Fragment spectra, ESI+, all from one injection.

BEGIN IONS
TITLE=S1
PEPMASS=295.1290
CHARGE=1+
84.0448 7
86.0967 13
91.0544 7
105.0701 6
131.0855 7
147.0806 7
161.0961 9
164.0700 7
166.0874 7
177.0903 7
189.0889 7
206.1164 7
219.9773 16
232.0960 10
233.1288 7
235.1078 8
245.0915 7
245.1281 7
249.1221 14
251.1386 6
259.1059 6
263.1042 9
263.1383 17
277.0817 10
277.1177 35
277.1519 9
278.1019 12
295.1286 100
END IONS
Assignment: The ion is C14H19N2O5+. RT 1.7 min.

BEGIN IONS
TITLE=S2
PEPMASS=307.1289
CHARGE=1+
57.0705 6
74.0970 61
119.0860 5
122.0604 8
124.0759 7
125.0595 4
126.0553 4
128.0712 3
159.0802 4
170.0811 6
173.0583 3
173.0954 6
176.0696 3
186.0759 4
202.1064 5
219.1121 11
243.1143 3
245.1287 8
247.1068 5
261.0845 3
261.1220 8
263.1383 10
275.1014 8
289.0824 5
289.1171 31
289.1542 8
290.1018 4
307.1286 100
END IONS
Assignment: The ion is C15H19N2O5+. A better scan would help confirm this. RT 1.6 min.
Peak formulas, by exact mass: 307.1286 = C15H19N2O5+ precursor; 245.1287 = C14H17N2O2+ (CH2O3 lost); 243.1143 = C14H15N2O2+ (CH2O2 + H2O lost); 186.0759 = C8H12NO4+ (C7H7NO lost); 170.0811 = C8H12NO3+ (C7H7NO2 lost); 159.0802 = C11H11O+ (C4H8N2O4 lost); 128.0712 = C6H10NO2+ (C9H9NO3 lost); 126.0553 = C6H8NO2+ (C9H11NO3 lost); 125.0595 = C7H9O2+ (C8H10N2O3 lost); 124.0759 = C7H10NO+ (C8H9NO4 lost); 122.0604 = C7H8NO+ (C8H11NO4 lost); 119.0860 = C9H11+ (C6H8N2O5 lost); 74.0970 = C4H12N+; 57.0705 = C4H9+

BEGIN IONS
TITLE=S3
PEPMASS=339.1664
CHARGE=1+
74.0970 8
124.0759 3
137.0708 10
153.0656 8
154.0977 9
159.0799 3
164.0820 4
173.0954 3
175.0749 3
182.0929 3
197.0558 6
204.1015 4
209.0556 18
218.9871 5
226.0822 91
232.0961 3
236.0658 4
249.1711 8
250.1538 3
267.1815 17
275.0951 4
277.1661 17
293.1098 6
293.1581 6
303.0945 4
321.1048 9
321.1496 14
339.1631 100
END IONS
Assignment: By mass alone: 154.0977 C7H12N3O+, 74.0970 C4H12N+. Tentative formulas, best first: C15H23N4O5+ 0.38. RT 1.8 min.

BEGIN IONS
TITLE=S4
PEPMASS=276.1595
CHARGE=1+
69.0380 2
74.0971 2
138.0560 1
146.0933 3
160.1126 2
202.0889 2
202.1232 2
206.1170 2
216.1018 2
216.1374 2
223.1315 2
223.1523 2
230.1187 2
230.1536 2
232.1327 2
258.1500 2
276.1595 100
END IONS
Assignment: Likely formula C16H21NO3 ([M+H]+, ion C16H22NO3+). RT 1.8 min.
Peak formulas, by exact mass: 276.1595 = C16H22NO3+ precursor; 258.1500 = C16H20NO2+ (H2O lost); 230.1536 = C15H20NO+ (CH2O2 lost); 230.1187 = C14H16NO2+ (C2H6O lost); 216.1018 = C13H14NO2+ (C3H8O lost); 202.1232 = C13H16NO+ (C3H6O2 lost); 160.1126 = C11H14N+ (C5H8O3 lost); 138.0560 = C7H8NO2+ (C9H14O lost); 74.0971 = C4H12N+
Possible structures for C16H21NO3 [M+H]+ (probability): 5,5-diethyl-3,3-dimethyl-6-pyridin-2-yloxane-2,4-dione, CCC1(CC)C(=O)C(C)(C)C(=O)OC1c1ccccn1: 0.12; CCC1c2cc(C)c3c(c2OC1CO)C(C)(C)C(=O)N3: 0.04; none of these: 0.84

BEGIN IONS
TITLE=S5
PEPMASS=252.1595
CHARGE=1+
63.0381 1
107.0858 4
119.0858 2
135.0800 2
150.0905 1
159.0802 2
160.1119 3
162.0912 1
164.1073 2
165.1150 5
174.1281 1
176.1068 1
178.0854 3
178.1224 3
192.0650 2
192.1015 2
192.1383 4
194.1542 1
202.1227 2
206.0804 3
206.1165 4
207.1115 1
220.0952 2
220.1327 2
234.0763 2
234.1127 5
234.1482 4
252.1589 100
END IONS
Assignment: Likely formula C14H21NO3 ([M+H]+, ion C14H22NO3+). RT 1.7 min.
Peak formulas, by exact mass: 252.1589 = C14H22NO3+ precursor; 202.1227 = C13H16NO+ (CH6O2 lost); 194.1542 = C12H20NO+ (C2H2O2 lost); 192.1383 = C12H18NO+ (C2H4O2 lost); 192.1015 = C11H14NO2+ (C3H8O lost); 178.1224 = C11H16NO+ (C3H6O2 lost); 176.1068 = C11H14NO+ (C3H8O2 lost); 174.1281 = C12H16N+ (C2H6O3 lost); 165.1150 = C10H15NO+•; 164.1073 = C10H14NO+ (C4H8O2 lost); 162.0912 = C10H12NO+ (C4H10O2 lost); 160.1119 = C11H14N+ (C3H8O3 lost); 159.0802 = C11H11O+ (C3H11NO2 lost); 135.0800 = C9H11O+ (C5H11NO2 lost); 119.0858 = C9H11+ (C5H11NO3 lost); 107.0858 = C8H11+ (C6H11NO3 lost)

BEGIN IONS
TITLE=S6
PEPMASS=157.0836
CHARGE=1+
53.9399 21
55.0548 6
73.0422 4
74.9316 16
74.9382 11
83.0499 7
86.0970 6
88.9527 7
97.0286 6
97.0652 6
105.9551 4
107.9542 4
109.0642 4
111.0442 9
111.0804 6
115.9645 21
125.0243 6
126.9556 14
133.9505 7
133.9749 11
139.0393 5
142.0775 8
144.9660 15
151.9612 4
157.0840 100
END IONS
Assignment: By mass alone: 111.0442 C6H7O2+, 97.0286 C5H5O2+. RT 1.7 min.

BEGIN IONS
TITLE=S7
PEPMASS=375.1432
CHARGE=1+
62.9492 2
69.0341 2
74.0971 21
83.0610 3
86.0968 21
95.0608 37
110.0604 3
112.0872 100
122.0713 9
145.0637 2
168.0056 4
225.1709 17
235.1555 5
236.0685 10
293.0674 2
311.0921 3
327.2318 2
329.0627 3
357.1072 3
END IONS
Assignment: By mass alone: 122.0713 C6H8N3+, 112.0872 C5H10N3+, 95.0608 C5H7N2+, 86.0968 C5H12N+, 74.0971 C4H12N+. RT 1.8 min.

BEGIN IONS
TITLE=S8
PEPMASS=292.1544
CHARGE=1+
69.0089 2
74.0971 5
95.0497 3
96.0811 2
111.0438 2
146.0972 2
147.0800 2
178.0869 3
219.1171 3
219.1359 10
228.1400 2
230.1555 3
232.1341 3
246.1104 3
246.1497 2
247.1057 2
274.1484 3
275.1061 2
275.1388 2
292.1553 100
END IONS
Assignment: The ion is C16H22NO4+. RT 1.7 min.

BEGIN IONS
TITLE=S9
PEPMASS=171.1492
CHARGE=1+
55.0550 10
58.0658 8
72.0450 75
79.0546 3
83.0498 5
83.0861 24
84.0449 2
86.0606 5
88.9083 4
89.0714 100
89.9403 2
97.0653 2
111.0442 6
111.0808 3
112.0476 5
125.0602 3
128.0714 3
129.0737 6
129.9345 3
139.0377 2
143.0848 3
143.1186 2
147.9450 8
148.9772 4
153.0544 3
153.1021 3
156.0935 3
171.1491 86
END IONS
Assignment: Likely formula C9H18N2O ([M+H]+, ion C9H19N2O+). RT 1.6 min.
Peak formulas, by exact mass: 171.1491 = C9H19N2O+ precursor; 89.0714 = C3H9N2O+ (C6H10 lost); 86.0606 = C4H8NO+ (C5H11N lost); 83.0861 = C6H11+ (C3H8N2O lost); 83.0498 = C5H7O+ (C4H12N2 lost); 72.0450 = C3H6NO+ (C6H13N lost); 58.0658 = C3H8N+ (C6H11NO lost); 55.0550 = C4H7+ (C5H12N2O lost)
Possible structures for C9H18N2O [M+H]+ (probability): 3-Cyclohexyl-1,1-dimethylurea, CN(C)C(=O)NC1CCCCC1: 0.14; none of these: 0.86

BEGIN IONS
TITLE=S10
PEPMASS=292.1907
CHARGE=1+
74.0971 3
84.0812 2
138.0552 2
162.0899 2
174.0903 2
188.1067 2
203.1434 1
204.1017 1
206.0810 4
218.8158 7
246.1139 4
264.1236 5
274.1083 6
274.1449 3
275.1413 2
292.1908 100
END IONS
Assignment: Ion formula probably C17H26NO3+. A better scan would help confirm this. RT 1.6 min.

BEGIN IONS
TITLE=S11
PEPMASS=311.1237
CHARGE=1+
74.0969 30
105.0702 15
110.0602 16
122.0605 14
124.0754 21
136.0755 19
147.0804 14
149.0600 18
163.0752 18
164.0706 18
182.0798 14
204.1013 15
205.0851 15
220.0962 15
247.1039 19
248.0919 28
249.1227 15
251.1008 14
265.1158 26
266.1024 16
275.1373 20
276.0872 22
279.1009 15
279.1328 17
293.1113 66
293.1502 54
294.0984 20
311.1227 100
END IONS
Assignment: Precursor loses NH3 to 294.0984, H2O + NH3 to 276.0872, CH3NO to 266.1024. By mass alone: 122.0605 C7H8NO+, 110.0602 C6H8NO+, 105.0702 C8H9+, 74.0969 C4H12N+. RT 1.9 min.

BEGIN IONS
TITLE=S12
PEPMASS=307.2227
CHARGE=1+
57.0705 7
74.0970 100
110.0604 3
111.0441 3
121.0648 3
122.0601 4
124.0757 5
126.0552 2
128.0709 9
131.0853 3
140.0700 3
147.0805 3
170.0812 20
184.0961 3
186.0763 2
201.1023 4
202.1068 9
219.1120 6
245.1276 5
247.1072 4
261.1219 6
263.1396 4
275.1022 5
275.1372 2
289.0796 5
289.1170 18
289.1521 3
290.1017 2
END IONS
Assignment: By mass alone: 74.0970 C4H12N+. Tentative formulas, best first: C14H31N2O5+ 0.10. RT 1.6 min.

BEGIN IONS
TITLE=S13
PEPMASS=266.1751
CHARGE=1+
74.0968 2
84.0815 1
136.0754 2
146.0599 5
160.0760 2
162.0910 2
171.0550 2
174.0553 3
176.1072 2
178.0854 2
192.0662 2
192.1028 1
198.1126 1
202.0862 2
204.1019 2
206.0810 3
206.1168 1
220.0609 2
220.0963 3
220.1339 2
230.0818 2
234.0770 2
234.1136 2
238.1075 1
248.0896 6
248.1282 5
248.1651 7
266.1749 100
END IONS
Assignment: Ion formula probably C15H24NO3+. RT 1.6 min.

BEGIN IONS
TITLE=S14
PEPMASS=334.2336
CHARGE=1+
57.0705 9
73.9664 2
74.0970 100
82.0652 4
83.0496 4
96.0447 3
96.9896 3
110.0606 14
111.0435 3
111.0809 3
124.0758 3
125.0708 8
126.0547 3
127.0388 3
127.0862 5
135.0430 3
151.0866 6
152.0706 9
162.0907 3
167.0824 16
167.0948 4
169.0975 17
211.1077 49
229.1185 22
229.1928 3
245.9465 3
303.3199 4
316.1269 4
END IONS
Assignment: By mass alone: 110.0606 C6H8NO+, 74.0970 C4H12N+, 57.0705 C4H9+. Tentative formulas, best first: C15H32N3O5+ 0.24. RT 1.5 min.

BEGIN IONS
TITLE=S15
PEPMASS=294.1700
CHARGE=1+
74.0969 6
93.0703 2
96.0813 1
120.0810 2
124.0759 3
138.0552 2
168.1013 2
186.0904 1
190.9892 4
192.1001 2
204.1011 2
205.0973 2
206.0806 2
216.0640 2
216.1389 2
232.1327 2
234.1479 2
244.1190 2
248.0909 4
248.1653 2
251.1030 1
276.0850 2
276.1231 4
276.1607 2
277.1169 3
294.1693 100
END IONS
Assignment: The ion is C16H24NO4+. RT 1.5 min.

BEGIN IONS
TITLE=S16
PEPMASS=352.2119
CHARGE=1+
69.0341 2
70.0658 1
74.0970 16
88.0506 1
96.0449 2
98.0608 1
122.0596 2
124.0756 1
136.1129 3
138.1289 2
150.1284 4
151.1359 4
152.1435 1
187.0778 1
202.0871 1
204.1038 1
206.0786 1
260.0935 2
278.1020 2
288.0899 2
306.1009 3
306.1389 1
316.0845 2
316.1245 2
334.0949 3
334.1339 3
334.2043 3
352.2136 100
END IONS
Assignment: Likely formula C19H29NO5 ([M+H]+, ion C19H30NO5+). RT 1.8 min.
Peak formulas, by exact mass: 352.2136 = C19H30NO5+ precursor; 152.1435 = C10H18N+; 150.1284 = C10H16N+; 138.1289 = C9H16N+; 136.1129 = C9H14N+; 124.0756 = C7H10NO+; 122.0596 = C7H8NO+; 98.0608 = C5H8NO+; 96.0449 = C5H6NO+; 74.0970 = C4H12N+; 70.0658 = C4H8N+; 69.0341 = C4H5O+

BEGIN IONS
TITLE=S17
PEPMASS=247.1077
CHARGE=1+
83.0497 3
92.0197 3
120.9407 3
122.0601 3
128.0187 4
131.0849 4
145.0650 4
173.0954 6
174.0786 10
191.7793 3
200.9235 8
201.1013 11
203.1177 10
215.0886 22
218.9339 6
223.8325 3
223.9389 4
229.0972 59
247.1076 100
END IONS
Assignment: Ion formula probably C13H15N2O3+. Another ion of the same compound would help confirm this. RT 1.5 min.
Peak formulas, by exact mass: 247.1076 = C13H15N2O3+ precursor; 229.0972 = C13H13N2O2+ (H2O lost); 203.1177 = C12H15N2O+ (CO2 lost); 174.0786 = C10H10N2O+•; 145.0650 = C10H9O+ (C3H6N2O2 lost); 131.0849 = C10H11+ (C3H4N2O3 lost); 122.0601 = C7H8NO+ (C6H7NO2 lost); 83.0497 = C5H7O+ (C8H8N2O2 lost)

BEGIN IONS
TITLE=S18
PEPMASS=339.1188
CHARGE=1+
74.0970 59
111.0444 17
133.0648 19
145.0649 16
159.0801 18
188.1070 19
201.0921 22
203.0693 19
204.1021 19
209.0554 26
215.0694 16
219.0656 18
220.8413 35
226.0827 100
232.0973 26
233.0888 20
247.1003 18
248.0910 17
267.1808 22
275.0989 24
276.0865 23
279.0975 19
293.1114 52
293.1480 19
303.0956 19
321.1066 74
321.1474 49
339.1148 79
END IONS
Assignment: The ion is C15H19N2O7+. A better scan would help confirm this. RT 1.8 min.

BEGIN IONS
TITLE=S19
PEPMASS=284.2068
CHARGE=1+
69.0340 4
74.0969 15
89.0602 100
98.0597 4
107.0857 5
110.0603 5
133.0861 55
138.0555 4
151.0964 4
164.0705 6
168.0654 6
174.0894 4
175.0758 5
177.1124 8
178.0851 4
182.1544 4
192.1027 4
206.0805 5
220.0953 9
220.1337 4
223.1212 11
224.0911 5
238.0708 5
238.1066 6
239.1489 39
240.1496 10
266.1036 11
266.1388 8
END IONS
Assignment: Likely formula C12H26O6 ([M+NH4]+, ion C12H30NO6+). RT 1.8 min.
Peak formulas, by exact mass: 239.1489 = C10H23O6+ (C2H7N lost); 182.1544 = C11H20NO+ (CH10O5 lost); 151.0964 = C6H15O4+ (C6H15NO2 lost); 133.0861 = C6H13O3+ (C6H17NO3 lost); 107.0857 = C8H11+ (C4H19NO6 lost); 89.0602 = C4H9O2+ (C8H21NO4 lost)

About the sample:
Source given for the study: environmental samples
Acquired on: Q Exactive
Study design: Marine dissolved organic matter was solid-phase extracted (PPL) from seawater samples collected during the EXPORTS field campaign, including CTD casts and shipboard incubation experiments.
Setting: CTD cast seawater
Material: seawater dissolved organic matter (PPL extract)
Method: LC-MS/MS positive mode, Q Exactive
Data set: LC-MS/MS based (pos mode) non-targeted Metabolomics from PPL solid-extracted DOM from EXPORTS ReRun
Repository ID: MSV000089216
